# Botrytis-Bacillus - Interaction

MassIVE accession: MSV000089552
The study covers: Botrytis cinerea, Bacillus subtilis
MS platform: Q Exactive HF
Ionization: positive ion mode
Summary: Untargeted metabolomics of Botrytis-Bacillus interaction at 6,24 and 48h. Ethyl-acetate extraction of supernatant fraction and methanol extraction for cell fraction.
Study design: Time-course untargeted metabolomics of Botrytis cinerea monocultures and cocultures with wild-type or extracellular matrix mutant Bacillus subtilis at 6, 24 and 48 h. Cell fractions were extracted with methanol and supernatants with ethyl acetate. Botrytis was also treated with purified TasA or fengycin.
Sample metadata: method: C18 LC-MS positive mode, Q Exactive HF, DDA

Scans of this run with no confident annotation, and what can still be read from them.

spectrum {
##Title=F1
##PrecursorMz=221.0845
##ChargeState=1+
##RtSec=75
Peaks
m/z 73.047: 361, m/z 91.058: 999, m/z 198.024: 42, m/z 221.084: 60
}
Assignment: Reads as metal adduct ion. This scan alone may not settle the call. Estimated probability 0.95.

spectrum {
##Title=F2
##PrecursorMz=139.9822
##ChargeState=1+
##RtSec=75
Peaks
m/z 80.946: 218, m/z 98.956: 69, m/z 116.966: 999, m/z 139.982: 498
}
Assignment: Reads as inorganic or metal-containing ion. Estimated probability 0.80.

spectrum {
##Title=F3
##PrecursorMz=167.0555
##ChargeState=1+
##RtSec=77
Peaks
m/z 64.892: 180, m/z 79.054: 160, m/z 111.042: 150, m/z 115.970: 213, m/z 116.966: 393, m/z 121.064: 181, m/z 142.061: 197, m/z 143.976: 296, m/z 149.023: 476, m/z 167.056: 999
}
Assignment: Reads as inorganic or metal-containing ion. This scan alone may not settle the call. Estimated probability 0.78.

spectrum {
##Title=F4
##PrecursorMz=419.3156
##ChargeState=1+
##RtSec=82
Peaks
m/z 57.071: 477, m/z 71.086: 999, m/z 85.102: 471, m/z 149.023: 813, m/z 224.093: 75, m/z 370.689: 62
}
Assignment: Likely formula C26H42O4 ([M+H]+, ion C26H43O4+). Class: Benzene and substituted derivatives. Estimated probability 0.98.
Ranked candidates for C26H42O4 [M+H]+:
  0.30 Diisononyl phthalate, CC(C)CCCCCCOC(=O)c1ccccc1C(=O)OCCCCCCC(C)C
  0.05 Bis(3,5,5-trimethylhexyl) phthalate, CC(CCOC(=O)c1ccccc1C(=O)OCCC(C)CC(C)(C)C)CC(C)(C)C
  0.03 bis(2,4-dimethylheptyl) benzene-1,2-dicarboxylate, CCCC(C)CC(C)COC(=O)c1ccccc1C(=O)OCC(C)CC(C)CCC
  0.62 none of these
Peaks:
  m/z 149.023 C8H5O3+
  m/z 85.102 C6H13+
  m/z 71.086 C5H11+
  m/z 57.071 C4H9+

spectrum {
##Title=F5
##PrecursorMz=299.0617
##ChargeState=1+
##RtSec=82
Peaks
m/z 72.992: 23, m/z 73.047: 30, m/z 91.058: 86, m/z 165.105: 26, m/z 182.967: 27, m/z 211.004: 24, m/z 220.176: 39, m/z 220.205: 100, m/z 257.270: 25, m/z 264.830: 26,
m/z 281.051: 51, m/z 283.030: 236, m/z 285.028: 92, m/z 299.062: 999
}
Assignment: Reads as metal adduct ion. Estimated probability 0.52.

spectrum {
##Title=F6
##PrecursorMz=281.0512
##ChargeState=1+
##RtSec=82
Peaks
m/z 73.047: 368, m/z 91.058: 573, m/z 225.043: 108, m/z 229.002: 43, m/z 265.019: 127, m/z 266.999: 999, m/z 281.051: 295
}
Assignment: Reads as siloxane background ion. Estimated probability 0.95.

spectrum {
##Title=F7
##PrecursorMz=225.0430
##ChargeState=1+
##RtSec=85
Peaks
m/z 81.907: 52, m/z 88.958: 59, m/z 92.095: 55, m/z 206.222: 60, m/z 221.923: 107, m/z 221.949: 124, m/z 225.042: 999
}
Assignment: Reads as inorganic or metal-containing ion. Estimated probability 0.65.

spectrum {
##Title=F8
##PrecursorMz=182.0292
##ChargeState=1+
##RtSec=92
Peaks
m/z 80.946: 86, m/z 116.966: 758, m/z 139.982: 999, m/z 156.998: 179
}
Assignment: Reads as inorganic or metal-containing ion. Estimated probability 0.80.

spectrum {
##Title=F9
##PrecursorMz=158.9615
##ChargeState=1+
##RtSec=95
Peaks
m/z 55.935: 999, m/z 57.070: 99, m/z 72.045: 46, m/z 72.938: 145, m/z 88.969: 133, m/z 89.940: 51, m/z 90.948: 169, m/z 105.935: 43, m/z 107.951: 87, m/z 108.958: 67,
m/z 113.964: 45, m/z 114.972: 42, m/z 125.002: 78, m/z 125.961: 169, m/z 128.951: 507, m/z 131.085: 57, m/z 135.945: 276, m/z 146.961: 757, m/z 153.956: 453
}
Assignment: Reads as inorganic or metal-containing ion. Estimated probability 0.80.

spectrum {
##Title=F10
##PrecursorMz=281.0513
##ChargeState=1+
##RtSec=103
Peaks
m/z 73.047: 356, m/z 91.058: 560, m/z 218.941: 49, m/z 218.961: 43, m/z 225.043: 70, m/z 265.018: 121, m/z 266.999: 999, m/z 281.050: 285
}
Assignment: Reads as siloxane background ion. Estimated probability 0.95.

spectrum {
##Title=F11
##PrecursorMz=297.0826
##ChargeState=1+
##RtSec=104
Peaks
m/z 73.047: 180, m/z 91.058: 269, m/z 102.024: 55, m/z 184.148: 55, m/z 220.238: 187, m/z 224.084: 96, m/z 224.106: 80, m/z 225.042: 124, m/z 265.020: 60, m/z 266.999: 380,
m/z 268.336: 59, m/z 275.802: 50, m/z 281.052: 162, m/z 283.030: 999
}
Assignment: Likely iron adduct ion: FeC10H25O4S+. Estimated probability 0.68.

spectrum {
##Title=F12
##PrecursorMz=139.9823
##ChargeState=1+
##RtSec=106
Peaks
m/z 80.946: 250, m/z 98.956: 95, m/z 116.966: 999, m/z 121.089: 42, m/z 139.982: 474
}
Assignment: Reads as inorganic or metal-containing ion. Estimated probability 0.80.

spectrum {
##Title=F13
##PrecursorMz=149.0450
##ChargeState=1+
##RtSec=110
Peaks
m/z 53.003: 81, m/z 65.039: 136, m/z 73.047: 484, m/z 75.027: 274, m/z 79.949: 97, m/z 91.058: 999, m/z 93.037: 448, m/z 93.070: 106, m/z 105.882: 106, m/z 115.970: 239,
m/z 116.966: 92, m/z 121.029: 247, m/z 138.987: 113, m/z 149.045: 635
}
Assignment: Unassigned.

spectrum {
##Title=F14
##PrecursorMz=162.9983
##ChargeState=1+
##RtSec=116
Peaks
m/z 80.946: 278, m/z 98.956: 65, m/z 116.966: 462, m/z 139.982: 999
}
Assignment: Reads as inorganic or metal-containing ion. Estimated probability 0.80.

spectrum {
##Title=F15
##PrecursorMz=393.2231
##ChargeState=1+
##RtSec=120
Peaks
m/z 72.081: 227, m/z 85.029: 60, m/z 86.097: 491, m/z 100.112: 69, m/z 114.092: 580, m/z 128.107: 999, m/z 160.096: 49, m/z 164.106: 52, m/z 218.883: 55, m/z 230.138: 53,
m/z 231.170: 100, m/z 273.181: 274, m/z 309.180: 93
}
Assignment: Likely formula C17H32N2O8 ([M+H]+, ion C17H33N2O8+). Estimated probability 0.87.
Peaks:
  m/z 273.181 C13H25N2O4+ (loss of C4H8O4)
  m/z 164.106 C10H14NO+
  m/z 160.096 C7H14NO3+
  m/z 128.107 C7H14NO+
  m/z 114.092 C6H12NO+
  m/z 100.112 C6H14N+
  m/z 86.097 C5H12N+
  m/z 85.029 C4H5O2+
  m/z 72.081 C4H10N+

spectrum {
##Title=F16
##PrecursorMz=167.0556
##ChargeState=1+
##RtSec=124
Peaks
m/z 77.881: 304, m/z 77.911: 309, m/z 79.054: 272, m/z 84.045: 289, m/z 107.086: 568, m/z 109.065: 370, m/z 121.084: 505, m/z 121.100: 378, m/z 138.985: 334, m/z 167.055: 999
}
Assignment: Reads as inorganic or metal-containing ion. This scan alone may not settle the call. Estimated probability 0.78.

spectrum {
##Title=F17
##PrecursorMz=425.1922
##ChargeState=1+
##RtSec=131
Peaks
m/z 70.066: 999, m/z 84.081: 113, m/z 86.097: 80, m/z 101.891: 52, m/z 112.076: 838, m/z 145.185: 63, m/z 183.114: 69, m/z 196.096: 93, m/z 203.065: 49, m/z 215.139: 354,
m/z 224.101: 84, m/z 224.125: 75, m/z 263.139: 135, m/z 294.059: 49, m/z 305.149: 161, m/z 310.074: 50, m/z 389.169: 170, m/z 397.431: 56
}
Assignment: Likely formula C20H28N2O8 ([M+H]+, ion C20H29N2O8+). Estimated probability 0.72.
Ranked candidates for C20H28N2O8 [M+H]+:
  0.12 O=C(O)C(Cc1ccccc1)NC(=O)C1CCCN1CC1(O)OC(CO)C(O)C1O (in silico)
  0.04 O=C(O)C(Cc1ccccc1)NC(=O)C1CCCN1C1OC(CO)C(O)C(O)C1O (in silico)
  0.84 none of these
Peaks:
  m/z 305.149 C16H21N2O4+ (loss of C4H8O4)
  m/z 263.139 C14H19N2O3+ (loss of C6H10O5)
  m/z 215.139 C10H19N2O3+
  m/z 196.096 C10H14NO3+
  m/z 112.076 C6H10NO+
  m/z 86.097 C5H12N+
  m/z 84.081 C5H10N+
  m/z 70.066 C4H8N+

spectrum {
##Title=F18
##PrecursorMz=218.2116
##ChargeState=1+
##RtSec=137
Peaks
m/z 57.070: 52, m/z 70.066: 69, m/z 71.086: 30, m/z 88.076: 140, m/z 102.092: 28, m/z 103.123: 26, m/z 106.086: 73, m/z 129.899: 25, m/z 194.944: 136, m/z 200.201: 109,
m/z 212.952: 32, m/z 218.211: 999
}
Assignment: Tentatively 2-[2-hydroxyethyl(octyl)amino]ethanol, CCCCCCCCN(CCO)CCO (C12H27NO2, [M+H]+). Estimated probability 0.56.
Ranked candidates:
  0.56 2-[2-hydroxyethyl(octyl)amino]ethanol, CCCCCCCCN(CCO)CCO as [M+H]+
  0.07 Dodecanoic acid, CCCCCCCCCCCC(=O)O as [M+NH4]+
  0.37 none of these
Peaks:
  m/z 218.211 C12H28NO2+ precursor
  m/z 200.201 C12H26NO+ (loss of H2O)
  m/z 106.086 C4H12NO2+ (loss of C8H16)
  m/z 102.092 C5H12NO+ (loss of C7H16O)
  m/z 88.076 C4H10NO+ (loss of C8H18O)
  m/z 71.086 C5H11+ (loss of C7H17NO2)
  m/z 70.066 C4H8N+ (loss of C8H20O2)
  m/z 57.070 C4H9+ (loss of C8H19NO2)

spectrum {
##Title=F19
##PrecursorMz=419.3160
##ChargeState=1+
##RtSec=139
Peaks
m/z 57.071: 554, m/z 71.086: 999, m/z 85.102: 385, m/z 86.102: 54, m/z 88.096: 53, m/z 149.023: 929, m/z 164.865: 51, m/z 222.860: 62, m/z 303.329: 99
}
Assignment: Likely formula C26H42O4 ([M+H]+, ion C26H43O4+). Estimated probability 0.97.
Ranked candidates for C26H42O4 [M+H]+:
  0.30 Diisononyl phthalate, CC(C)CCCCCCOC(=O)c1ccccc1C(=O)OCCCCCCC(C)C
  0.05 Bis(3,5,5-trimethylhexyl) phthalate, CC(CCOC(=O)c1ccccc1C(=O)OCCC(C)CC(C)(C)C)CC(C)(C)C
  0.03 bis(2,4-dimethylheptyl) benzene-1,2-dicarboxylate, CCCC(C)CC(C)COC(=O)c1ccccc1C(=O)OCC(C)CC(C)CCC
  0.62 none of these
Peaks:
  m/z 149.023 C8H5O3+
  m/z 85.102 C6H13+
  m/z 71.086 C5H11+
  m/z 57.071 C4H9+

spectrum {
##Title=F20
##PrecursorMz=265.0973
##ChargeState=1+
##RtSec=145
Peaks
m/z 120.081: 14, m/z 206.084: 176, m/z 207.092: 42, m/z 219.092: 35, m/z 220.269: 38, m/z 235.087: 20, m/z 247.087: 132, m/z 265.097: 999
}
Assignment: Likely Perlolyrine, OCc1ccc(-c2nccc3c2[nH]c2ccccc23)o1 (C16H12N2O2, [M+H]+). Estimated probability 0.72.
Ranked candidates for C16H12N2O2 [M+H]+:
  0.72 Perlolyrine, OCc1ccc(-c2nccc3c2[nH]c2ccccc23)o1
  0.28 none of these
Peaks:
  m/z 265.097 C16H13N2O2+ precursor
  m/z 247.087 C16H11N2O+ (loss of H2O)
  m/z 235.087 C15H11N2O+ (loss of CH2O)
  m/z 219.092 C15H11N2+ (loss of CH2O2)
  m/z 207.092 C14H11N2+ (loss of C2H2O2)
  m/z 206.084 C14H10N2+•

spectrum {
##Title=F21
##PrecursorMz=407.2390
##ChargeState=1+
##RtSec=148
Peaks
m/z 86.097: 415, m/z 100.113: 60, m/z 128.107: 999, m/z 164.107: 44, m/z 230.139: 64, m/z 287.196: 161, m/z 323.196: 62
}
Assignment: Tentative formulas, best first: C18H35N2O8+ (86% of fragment height). Under C18H35N2O8+: fragment formulas: 287.196 C14H27N2O4+, 230.139 C11H20NO4+, 164.107 C10H14NO+, 128.107 C7H14NO+, 100.113 C6H14N+, 86.097 C5H12N+.

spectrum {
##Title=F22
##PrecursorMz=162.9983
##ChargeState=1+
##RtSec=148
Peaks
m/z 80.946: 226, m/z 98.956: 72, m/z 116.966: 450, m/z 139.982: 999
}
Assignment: Reads as inorganic or metal-containing ion. Estimated probability 0.80.
